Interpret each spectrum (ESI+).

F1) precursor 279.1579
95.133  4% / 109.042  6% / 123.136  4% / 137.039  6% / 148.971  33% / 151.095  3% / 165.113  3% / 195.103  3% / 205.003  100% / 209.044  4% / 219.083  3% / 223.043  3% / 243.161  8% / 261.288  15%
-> Ion formula C16H23O4+; adduct and structure open. A better scan would help confirm this. Some main peaks are unassigned, so the spectrum may be mixed. Retention 510 s.

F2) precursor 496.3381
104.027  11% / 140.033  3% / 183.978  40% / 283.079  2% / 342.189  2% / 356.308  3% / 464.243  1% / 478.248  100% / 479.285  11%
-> Best ion formula, uncertain: C24H51NO7P+. A better scan would help confirm this. Some main peaks are unassigned, so the spectrum may be mixed. Retention 516 s.

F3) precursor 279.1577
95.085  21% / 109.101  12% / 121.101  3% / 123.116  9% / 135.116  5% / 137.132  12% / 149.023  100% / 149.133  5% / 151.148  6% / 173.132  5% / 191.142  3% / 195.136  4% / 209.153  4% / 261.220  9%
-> Likely formula C16H22O4 ([M+H]+, ion C16H23O4+). Class: Benzene and substituted derivatives. Retention 519 s.
Structure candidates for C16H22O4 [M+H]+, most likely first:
0.30 Dibutyl phthalate, CCCCOC(=O)c1ccccc1C(=O)OCCCC
0.10 Diisobutyl phthalate, CC(C)COC(=O)c1ccccc1C(=O)OCC(C)C
0.04 MEHP, CCCCC(CC)COC(=O)c1ccccc1C(=O)O
0.56 not listed

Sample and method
Instrument: LTQ Velos ETD
Run type: pooled QC
Method: LC-MS/MS lipidomics positive mode
Study: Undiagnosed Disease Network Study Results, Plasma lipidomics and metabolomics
